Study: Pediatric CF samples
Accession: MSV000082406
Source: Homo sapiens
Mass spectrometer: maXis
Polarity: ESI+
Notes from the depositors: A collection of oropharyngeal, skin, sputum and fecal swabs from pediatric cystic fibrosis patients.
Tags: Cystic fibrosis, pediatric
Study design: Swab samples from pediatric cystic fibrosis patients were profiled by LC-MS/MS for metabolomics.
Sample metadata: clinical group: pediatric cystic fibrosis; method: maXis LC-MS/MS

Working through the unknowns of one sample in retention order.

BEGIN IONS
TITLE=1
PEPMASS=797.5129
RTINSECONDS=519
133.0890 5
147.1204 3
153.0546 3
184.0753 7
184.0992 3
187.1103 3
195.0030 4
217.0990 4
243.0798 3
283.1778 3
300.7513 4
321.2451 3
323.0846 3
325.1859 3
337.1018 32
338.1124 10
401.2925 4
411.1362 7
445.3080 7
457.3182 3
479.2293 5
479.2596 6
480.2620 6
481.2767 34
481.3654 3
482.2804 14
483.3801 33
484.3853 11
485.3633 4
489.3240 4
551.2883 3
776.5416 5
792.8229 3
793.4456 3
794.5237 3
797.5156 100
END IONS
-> Low-mass fragments fit 153.0546 C8H9O3+.

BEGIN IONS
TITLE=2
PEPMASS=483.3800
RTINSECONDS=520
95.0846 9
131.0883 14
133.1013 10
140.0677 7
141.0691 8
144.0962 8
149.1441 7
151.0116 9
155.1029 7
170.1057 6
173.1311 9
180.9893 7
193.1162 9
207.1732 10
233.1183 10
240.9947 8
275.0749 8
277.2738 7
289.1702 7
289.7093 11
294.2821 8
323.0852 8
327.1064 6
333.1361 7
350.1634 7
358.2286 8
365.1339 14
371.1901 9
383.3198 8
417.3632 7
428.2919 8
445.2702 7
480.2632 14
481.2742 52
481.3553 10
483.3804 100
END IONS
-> Low-mass fragments fit 173.1311 C13H17+, 141.0691 C11H9+, 133.1013 C10H13+, 95.0846 C7H11+.

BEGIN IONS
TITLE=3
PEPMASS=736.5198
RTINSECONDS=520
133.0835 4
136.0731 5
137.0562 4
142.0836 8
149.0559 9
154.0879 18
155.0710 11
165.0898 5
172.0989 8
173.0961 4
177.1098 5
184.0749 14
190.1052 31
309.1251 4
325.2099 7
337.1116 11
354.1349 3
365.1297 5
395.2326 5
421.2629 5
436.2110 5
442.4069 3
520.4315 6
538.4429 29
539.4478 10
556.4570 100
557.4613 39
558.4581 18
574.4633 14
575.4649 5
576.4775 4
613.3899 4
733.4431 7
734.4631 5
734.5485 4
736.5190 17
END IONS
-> C38H74NO12+; most likely C38H73NO12 as [M+H]+. No structure assigned. (p = 0.77).
Peak assignments: 165.0898: C10H13O2+ | 173.0961: C12H13O+ | 184.0749: C12H10NO+ | 337.1116: C13H21O10+ | 538.4429: C32H60NO5+ (loss of C6H14O7) | 556.4570: C32H62NO6+ (loss of C6H12O6) | 574.4633: C32H64NO7+ (loss of C6H10O5) | 736.5190: C38H74NO12+ (precursor)
Possible structures for C38H73NO12 [M+H]+ (probability): CCCCCCCCCCCCCCCCCCCCCCC(O)C(=O)NC(COC1OC(CO)C(O)C(O)C1O)C(O)C(O)CCCC(=O)O (in silico) 0.13 | none of these 0.87

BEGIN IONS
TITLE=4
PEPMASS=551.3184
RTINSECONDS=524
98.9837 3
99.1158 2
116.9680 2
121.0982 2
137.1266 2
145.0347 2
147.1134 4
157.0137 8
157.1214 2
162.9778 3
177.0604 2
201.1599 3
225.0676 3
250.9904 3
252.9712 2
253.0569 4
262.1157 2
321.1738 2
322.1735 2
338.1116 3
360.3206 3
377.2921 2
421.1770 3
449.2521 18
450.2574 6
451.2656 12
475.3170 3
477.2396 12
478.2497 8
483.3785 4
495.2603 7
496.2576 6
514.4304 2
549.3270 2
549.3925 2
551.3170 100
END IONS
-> Tentative composition C28H48NaO9+. Another ion of the same compound would help confirm this.

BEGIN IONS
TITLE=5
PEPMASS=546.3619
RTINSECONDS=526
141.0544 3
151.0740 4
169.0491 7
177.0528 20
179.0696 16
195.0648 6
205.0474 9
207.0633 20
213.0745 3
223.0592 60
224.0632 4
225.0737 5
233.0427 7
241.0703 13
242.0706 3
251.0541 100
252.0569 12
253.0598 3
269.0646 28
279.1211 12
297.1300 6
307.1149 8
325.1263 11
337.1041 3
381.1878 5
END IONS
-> C28H52NO9+; most likely C28H48O9 as [M+NH4]+. No structure assigned. (p = 0.87).
Peak assignments: 151.0740: C9H11O2+ | 169.0491: C8H9O4+ | 179.0696: C10H11O3+ | 195.0648: C10H11O4+ | 223.0592: C11H11O5+ | 233.0427: C12H9O5+ | 241.0703: C11H13O6+ | 251.0541: C12H11O6+ | 269.0646: C12H13O7+ | 279.1211: C15H19O5+

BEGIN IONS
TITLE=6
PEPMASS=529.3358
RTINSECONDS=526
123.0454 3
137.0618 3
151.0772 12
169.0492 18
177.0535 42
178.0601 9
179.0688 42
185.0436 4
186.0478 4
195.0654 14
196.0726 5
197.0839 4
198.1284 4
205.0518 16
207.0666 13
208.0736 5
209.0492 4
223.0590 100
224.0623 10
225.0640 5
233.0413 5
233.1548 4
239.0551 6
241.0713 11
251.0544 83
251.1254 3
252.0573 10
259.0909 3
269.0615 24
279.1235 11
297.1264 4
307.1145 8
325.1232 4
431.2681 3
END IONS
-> Tentative composition C28H49O9+. Another ion of the same compound would help confirm this. (p = 0.86).
Peak assignments: 169.0492: C8H9O4+ | 177.0535: C10H9O3+ | 179.0688: C10H11O3+ | 195.0654: C10H11O4+ | 223.0590: C11H11O5+ | 239.0551: C11H11O6+ | 251.0544: C12H11O6+

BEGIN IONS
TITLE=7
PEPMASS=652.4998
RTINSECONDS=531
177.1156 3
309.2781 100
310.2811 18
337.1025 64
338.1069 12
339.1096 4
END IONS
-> [M+NH4]+ of C34H66O10; a weak lead is CCCCCCCCC=CCCCCCCCC(=O)OCCOCCOCCOCCOCCOCCOCCOCCO or something close to it. (p = 0.59).
Peak assignments: 309.2781: C20H37O2+
Possible structures for C34H66O10 [M+NH4]+ (probability): CCCCCCCCC=CCCCCCCCC(=O)OCCOCCOCCOCCOCCOCCOCCOCCO 0.59 | none of these 0.41

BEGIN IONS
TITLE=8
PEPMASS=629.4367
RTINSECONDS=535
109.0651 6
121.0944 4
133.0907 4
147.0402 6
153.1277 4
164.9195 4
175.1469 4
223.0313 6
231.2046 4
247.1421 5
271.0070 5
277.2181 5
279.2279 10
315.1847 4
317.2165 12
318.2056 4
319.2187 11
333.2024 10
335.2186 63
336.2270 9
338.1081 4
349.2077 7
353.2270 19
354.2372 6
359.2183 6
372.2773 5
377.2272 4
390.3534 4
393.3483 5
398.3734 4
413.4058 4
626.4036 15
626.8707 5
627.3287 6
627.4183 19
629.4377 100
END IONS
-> Low-mass fragments fit 153.1277 C10H17O+, 109.0651 C7H9O+.

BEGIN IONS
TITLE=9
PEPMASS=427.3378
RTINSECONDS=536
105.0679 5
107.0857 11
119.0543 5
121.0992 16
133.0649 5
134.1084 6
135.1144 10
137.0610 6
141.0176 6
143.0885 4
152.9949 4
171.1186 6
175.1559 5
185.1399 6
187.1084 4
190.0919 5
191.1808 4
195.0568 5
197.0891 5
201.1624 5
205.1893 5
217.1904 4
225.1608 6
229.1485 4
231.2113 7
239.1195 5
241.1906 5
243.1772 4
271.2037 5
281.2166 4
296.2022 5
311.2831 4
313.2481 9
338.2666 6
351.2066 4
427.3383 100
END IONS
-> Low-mass fragments fit 107.0857 C8H11+.

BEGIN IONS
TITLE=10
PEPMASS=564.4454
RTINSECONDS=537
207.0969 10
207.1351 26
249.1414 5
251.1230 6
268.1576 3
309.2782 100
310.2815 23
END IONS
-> [M+NH4]+ of C30H58O8; a weak lead is CCCCCCCCC=CCCCCCCCC(=O)OCCOCCOCCOCCOCCOCCO or something close to it. (p = 0.64).
Peak assignments: 309.2782: C20H37O2+
Possible structures for C30H58O8 [M+NH4]+ (probability): CCCCCCCCC=CCCCCCCCC(=O)OCCOCCOCCOCCOCCOCCO 0.64 | none of these 0.36

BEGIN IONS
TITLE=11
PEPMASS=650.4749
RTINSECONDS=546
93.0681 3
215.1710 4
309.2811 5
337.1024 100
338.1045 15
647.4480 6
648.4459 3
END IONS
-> Tentative composition C34H69NO8P+. This scan alone may not settle the call. (p = 0.80).
Peak assignments: 337.1024: C13H22O8P+

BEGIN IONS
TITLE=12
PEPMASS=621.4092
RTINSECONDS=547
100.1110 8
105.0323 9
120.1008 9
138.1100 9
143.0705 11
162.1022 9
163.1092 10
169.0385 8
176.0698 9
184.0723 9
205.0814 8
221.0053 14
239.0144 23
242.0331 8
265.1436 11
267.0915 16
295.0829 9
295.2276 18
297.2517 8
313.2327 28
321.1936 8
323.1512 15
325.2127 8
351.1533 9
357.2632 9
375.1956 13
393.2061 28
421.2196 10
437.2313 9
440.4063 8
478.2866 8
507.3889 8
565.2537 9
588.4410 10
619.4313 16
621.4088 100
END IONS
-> Low-mass fragments fit 143.0705 C7H11O3+, 120.1008 C5H14NO2+, 100.1110 C6H14N+.

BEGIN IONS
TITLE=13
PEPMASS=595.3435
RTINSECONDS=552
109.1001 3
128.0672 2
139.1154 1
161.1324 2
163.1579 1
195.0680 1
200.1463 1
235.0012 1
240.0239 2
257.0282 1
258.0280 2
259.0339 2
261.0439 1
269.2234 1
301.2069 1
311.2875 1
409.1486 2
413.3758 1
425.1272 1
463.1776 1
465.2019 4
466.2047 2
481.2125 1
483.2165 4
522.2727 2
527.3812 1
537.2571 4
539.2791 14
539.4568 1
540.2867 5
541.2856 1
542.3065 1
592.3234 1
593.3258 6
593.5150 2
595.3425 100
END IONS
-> Precursor loses C4H8 to 539.2791. Low-mass fragments fit 161.1324 C12H17+, 109.1001 C8H13+.

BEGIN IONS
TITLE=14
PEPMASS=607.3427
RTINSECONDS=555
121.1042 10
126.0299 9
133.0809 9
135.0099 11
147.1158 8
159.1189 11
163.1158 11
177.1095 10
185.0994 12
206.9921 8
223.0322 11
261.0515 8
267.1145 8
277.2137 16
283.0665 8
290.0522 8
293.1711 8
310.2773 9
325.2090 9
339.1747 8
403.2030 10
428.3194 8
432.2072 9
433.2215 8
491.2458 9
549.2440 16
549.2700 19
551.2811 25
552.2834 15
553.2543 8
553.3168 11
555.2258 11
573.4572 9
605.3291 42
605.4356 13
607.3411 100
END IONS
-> Precursor loses C4H8 to 551.2811. Low-mass fragments fit 147.1158 C11H15+.

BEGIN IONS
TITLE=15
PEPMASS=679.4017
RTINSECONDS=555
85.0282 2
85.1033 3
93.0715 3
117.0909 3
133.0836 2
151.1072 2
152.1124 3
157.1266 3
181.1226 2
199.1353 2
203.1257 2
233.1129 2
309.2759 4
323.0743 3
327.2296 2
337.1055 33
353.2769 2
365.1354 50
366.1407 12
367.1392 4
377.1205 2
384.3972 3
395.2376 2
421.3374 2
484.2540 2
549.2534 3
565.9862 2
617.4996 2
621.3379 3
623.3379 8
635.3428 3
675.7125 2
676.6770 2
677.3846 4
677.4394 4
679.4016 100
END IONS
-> Precursor loses C4H8 to 623.3379. Low-mass fragments fit 117.0909 C6H13O2+.

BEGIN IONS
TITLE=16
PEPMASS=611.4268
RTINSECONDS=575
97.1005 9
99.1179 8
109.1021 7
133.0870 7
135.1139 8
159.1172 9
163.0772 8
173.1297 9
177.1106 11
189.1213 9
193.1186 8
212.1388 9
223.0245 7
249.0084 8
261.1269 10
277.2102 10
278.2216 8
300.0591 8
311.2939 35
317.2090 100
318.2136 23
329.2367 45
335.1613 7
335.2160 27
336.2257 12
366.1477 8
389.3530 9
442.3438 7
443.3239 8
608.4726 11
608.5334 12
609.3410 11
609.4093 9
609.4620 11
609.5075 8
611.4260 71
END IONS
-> Low-mass fragments fit 159.1172 C12H15+, 97.1005 C7H13+.
